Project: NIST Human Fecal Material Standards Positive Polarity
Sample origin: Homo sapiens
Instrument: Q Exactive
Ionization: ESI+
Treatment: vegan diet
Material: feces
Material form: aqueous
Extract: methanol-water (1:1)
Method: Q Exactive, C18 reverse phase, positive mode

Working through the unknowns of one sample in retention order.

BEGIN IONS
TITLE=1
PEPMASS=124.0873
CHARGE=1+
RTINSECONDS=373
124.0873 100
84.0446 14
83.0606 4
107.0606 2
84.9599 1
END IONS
Tentative composition C6H10N3+.

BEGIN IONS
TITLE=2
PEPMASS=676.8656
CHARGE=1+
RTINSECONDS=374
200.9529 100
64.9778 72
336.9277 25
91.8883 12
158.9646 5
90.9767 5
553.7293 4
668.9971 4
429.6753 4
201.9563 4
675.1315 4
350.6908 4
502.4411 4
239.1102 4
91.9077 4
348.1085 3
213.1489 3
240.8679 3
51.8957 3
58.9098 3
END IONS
Likely inorganic or metal-containing ion. Confidence 0.80.

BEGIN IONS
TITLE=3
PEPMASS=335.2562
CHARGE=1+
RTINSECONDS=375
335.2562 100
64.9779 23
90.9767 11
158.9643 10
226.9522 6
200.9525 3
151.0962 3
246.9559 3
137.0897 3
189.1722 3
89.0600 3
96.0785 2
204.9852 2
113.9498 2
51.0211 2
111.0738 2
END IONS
Tentative composition C19H36NaO3+. This scan alone may not settle the call.

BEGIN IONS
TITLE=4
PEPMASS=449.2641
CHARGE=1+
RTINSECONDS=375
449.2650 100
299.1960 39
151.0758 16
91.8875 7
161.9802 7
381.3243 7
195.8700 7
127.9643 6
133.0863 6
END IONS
Low-mass fragments fit 151.0758 C9H11O2+, 133.0863 C6H13O3+. Possible markers: 133.0863 (polyethylene glycol unit).

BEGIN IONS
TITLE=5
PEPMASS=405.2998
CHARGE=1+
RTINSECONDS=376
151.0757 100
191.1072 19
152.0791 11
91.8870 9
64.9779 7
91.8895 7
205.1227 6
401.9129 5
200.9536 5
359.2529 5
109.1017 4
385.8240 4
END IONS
Low-mass fragments fit 151.0757 C9H11O2+. Candidate ion formulas, none certain: C25H41O4+ (48% of fragment height).

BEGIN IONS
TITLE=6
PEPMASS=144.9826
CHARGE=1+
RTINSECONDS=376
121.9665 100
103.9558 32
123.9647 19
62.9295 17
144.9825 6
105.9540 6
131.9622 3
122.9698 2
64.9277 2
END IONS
Likely inorganic or metal-containing ion. Confidence 0.80.

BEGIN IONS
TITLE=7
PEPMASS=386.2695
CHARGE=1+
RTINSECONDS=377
135.0445 100 C8H7O2+
86.0966 26 C5H12N+
313.1801 20 C20H25O3+ loss of C4H11N
386.2693 19 C24H36NO3+ precursor
161.0598 17 C10H9O2+
136.0479 8
317.2062 7
74.0968 7 C4H12N+
57.0704 7 C4H9+
89.0598 7
81.0702 6 C6H9+
175.0760 5 C11H11O2+
95.0856 4 C7H11+
318.2107 4
133.0864 4
91.8871 3
109.1016 3
131.0497 3
228.7651 3
83.0859 3
86.0673 3
209.8010 3
END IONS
[M+H]+ of C24H35NO3; a weak lead is CC(C)CNC(=O)C=CCCCCCCCCC=Cc1ccc2c(c1)OCO2 or something close to it. Class: Benzodioxoles. Confidence 0.54.
Chance of each structure for C24H35NO3 [M+H]+: 54% CC(C)CNC(=O)C=CCCCCCCCCC=Cc1ccc2c(c1)OCO2; 46% not listed

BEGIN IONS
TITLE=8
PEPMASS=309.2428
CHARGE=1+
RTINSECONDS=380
179.1435 100 C12H19O+
71.0859 47 C5H11+
277.2166 44 C18H29O2+ loss of CH4O
135.1173 36 C10H15+
99.0806 34 C6H11O+
93.0701 32 C7H9+
81.0702 31 C6H9+
121.1015 27 C9H13+
107.0858 26 C8H11+
95.0857 18 C7H11+
151.1121 18 C10H15O+
79.0545 17 C6H7+
67.0546 16 C5H7+
180.1468 14
149.1329 14 C11H17+
161.1326 13 C12H17+
133.1017 11 C10H13+
278.2200 10
91.0543 10 C7H7+
119.0859 9 C9H11+
105.0701 9 C8H9+
109.1015 9 C8H13+
END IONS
Tentatively the lipid FA 18:3;O methyl ester (C19H32O3, [M+H]+). Confidence 0.65.

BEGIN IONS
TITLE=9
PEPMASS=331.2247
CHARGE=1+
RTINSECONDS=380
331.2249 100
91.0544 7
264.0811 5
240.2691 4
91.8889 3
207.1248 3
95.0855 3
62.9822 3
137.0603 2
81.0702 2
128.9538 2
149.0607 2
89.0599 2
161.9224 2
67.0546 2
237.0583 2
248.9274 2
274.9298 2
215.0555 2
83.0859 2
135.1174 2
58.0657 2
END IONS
Tentative composition C19H32NaO3+. This ion alone may not settle the call.

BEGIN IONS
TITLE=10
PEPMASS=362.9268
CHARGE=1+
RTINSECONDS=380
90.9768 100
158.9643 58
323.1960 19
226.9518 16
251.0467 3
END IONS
Probably not a sample metabolite as such: salt cluster ion, C5H5O10Na6+. Confidence 0.94.

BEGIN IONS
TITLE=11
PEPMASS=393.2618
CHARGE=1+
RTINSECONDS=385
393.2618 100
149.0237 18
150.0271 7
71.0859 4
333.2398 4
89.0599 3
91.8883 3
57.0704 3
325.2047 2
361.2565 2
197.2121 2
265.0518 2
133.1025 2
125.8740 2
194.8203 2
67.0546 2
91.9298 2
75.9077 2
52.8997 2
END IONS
Tentative composition C21H38NaO5+. This ion alone may not settle the call.

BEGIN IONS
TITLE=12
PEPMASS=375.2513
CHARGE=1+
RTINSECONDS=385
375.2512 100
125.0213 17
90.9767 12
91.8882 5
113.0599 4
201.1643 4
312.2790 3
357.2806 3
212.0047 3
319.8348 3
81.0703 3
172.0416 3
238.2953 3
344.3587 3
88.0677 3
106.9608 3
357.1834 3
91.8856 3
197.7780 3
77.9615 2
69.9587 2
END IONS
Tentative composition C21H36NaO4+. This scan alone may not settle the call.

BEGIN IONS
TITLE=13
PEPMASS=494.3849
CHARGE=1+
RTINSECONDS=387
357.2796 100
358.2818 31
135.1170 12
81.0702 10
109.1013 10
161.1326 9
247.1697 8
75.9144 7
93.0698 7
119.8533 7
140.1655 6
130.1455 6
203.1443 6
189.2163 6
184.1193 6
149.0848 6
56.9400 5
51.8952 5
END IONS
Tentative composition C29H52NO5+. This scan alone may not settle the call. Much of the strong signal is not assigned to this ion.

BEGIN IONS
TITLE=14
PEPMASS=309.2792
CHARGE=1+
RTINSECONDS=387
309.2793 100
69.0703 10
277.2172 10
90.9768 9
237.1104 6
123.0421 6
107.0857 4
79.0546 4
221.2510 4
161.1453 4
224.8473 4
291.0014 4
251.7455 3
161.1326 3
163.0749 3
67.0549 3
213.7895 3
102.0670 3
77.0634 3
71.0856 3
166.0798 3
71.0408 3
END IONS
Ion C20H37O2+, likely [M+H]+ of C20H36O2; structure open.

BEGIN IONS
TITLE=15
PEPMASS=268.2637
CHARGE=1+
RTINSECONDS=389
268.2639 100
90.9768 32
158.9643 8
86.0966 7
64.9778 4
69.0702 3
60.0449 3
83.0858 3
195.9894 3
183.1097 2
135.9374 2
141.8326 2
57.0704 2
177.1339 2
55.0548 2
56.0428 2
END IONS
Tentative composition C17H34NO+. This spectrum alone may not be enough to confirm it.

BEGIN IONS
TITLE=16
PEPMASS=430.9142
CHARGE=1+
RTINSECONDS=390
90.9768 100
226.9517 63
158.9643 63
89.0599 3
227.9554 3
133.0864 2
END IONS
Probably not a sample metabolite as such: salt cluster ion, C6H6O12Na7+. Confidence 0.84.

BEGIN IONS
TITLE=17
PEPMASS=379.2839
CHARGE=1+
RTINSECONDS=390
95.0493 100 C6H7O+
113.0599 95 C6H9O2+
81.0338 64 C5H5O+
67.0547 46 C5H7+
81.0702 45 C6H9+
379.2824 41 C23H39O4+ precursor
95.0857 35 C7H11+
87.0442 30 C4H7O2+
121.1015 28 C9H13+
135.1172 27 C10H15+
93.0701 25 C7H9+
107.0493 19 C7H7O+
105.0701 19 C8H9+
109.1016 18 C8H13+
133.1017 17 C10H13+
131.0859 17 C10H11+
69.0703 14 C5H9+
107.0856 13 C8H11+
91.0543 13 C7H7+
79.0545 13 C6H7+
219.2106 11 C16H27+
301.2531 11 C21H33O+ loss of C2H6O3
END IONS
Tentative composition C23H39O4+. Confidence 0.51.
Chance of each structure for C23H38O4 [M+H]+: 20% Persenone A, CCCCCC=CCC=CCCCCCC=CC(=O)CC(O)COC(C)=O; 80% not listed

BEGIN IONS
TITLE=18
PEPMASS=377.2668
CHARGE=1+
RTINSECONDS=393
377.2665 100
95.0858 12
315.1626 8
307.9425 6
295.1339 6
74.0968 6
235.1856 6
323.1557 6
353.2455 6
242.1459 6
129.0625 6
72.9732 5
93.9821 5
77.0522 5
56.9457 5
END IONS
Tentative composition C21H38NaO4+. This scan alone may not settle the call.

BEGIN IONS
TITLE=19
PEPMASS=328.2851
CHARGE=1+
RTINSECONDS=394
279.2324 100 C18H31O2+ loss of CH7NO
95.0857 46 C7H11+
81.0702 45 C6H9+
109.1014 43 C8H13+
280.2355 29
261.2216 28 C18H29O+ loss of CH9NO2
69.0703 28 C5H9+
67.0547 28 C5H7+
311.2581 25 C19H35O3+ loss of NH3
135.1173 24 C10H15+
207.1244 22
125.0964 21 C8H13O+
83.0858 19 C6H11+
121.1014 18 C9H13+
107.0857 17 C8H11+
97.1014 12 C7H13+
262.2247 12
97.0649 12 C6H9O+
123.1172 12 C9H15+
91.8885 12
165.1139 12
139.1121 11 C9H15O+
END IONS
Tentatively the lipid FA 18:2;O methyl ester (C19H34O3, [M+NH4]+). Confidence 0.56.

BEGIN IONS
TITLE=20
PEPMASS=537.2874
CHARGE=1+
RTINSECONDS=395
537.2873 100 C33H37N4O3+ precursor
509.2924 21 C32H37N4O2+ loss of CO
437.2704 17 C29H33N4+
282.2797 8
510.2958 8
435.2549 6 C29H31N4+
438.2736 5
422.2465 5 C28H30N4+•
436.2596 4
522.2615 3
449.2350 3 C29H29N4O+ loss of C4H8O2
463.2493 2 C30H31N4O+ loss of C3H6O2
281.2955 2
299.3062 2
464.2542 2
423.2502 2
407.2234 2 C27H27N4+
521.2571 2 C32H33N4O3+ loss of CH4
421.2383 1 C28H29N4+
435.2188 1 C28H27N4O+
283.2830 1
145.0863 1 C7H13O3+
END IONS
Tentative composition C33H37N4O3+. Confidence 0.56.

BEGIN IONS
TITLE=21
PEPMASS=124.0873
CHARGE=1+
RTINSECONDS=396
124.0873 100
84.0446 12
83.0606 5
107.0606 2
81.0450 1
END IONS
The ion is C6H10N3+.

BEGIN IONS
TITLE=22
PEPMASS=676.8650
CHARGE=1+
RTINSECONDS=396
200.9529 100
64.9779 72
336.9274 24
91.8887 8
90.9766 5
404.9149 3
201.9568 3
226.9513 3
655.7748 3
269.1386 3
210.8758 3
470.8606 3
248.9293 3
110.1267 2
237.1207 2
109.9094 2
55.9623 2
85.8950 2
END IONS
Likely inorganic or metal-containing ion. Confidence 0.80.
